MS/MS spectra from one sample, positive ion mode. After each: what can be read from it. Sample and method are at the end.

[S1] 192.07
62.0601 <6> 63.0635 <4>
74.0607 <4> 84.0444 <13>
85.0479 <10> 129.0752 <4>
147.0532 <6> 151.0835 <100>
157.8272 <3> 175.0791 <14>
Low-mass fragments fit 84.0444 C4H6NO+, 62.0601 C2H8NO+. Retention 11.6 min.

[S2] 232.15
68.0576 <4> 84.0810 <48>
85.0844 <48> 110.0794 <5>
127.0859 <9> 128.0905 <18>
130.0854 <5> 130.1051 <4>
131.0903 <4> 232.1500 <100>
Low-mass fragments fit 84.0810 C5H10N+. Retention 11.6 min.

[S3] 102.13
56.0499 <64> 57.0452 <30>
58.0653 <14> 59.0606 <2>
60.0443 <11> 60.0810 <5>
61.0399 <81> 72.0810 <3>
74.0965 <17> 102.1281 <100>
No confident match or formula. Retention 11.6 min.

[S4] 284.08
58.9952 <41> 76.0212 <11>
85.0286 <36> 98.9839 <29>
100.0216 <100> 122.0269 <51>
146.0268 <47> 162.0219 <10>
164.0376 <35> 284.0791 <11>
Low-mass fragments fit 85.0286 C4H5O2+. Retention 11.6 min.

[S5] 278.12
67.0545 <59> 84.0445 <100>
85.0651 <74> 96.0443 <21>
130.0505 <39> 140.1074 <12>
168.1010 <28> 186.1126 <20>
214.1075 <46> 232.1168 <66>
Low-mass fragments fit 140.1074 C8H14NO+, 96.0443 C5H6NO+, 85.0651 C5H9O+, 84.0445 C4H6NO+, 67.0545 C5H7+. Retention 11.7 min.

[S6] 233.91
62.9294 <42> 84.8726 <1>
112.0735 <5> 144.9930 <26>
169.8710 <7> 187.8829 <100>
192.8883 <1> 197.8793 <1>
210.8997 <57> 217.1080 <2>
Likely inorganic or metal-containing ion. (p = 0.80). Retention 11.7 min.

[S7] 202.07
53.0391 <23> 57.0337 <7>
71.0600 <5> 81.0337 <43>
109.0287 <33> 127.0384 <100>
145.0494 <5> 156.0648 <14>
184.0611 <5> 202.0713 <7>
Low-mass fragments fit 145.0494 C6H9O4+, 109.0287 C6H5O2+, 81.0337 C5H5O+, 71.0600 C3H7N2+, 57.0337 C3H5O+. Retention 11.7 min.

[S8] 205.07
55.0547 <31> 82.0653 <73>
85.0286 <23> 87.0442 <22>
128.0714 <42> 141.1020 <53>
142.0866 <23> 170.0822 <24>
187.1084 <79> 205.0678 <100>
Low-mass fragments fit 142.0866 C7H12NO2+, 87.0442 C4H7O2+, 85.0286 C4H5O2+, 82.0653 C5H8N+, 55.0547 C4H7+. Retention 11.7 min.

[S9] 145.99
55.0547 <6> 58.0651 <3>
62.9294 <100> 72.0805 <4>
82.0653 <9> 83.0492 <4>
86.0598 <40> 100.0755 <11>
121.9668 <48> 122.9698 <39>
Likely inorganic or metal-containing ion. (p = 0.80). Retention 11.7 min.

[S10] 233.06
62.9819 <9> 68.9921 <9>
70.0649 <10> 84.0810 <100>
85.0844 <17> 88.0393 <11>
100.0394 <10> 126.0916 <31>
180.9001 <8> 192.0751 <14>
Low-mass fragments fit 126.0916 C7H12NO+, 100.0394 C4H6NO2+, 88.0393 C3H6NO2+, 84.0810 C5H10N+, 70.0649 C4H8N+. Retention 11.7 min.

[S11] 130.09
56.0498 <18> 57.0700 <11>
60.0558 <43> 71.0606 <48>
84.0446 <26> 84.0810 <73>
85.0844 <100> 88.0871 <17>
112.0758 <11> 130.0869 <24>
No confident match or formula. Retention 11.7 min.

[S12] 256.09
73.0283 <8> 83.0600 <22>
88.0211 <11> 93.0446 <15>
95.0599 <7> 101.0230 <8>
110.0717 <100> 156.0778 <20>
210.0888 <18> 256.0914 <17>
Low-mass fragments fit 110.0717 C5H8N3+, 101.0230 C4H5O3+, 95.0599 C5H7N2+, 93.0446 C5H5N2+, 83.0600 C4H7N2+, 73.0283 C3H5O2+. Retention 11.7 min.

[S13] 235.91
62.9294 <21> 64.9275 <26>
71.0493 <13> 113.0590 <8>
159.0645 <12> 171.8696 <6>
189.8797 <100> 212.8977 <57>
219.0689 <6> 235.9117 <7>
Likely inorganic or metal-containing ion. (p = 0.80). Retention 11.7 min.

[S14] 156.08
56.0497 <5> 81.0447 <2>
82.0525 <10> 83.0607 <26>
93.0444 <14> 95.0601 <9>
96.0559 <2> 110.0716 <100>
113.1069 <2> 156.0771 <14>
Low-mass fragments fit 56.0497 C3H6N+. Retention 11.7 min.

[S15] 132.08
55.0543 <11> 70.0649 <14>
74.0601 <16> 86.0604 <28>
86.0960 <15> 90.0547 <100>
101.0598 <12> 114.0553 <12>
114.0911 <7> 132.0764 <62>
Low-mass fragments fit 101.0598 C5H9O2+, 70.0649 C4H8N+, 55.0543 C4H7+. Retention 11.8 min.

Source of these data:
Source: Homo sapiens
Mass spectrometer: Q Exactive
Method: pHILIC, Q Exactive, positive mode MS/MS
Clinical group: resistant hypertension patients
Smoking: NonSmoker
Extract: chloroform/methanol/water (1:3:1)
Material: urine
Title: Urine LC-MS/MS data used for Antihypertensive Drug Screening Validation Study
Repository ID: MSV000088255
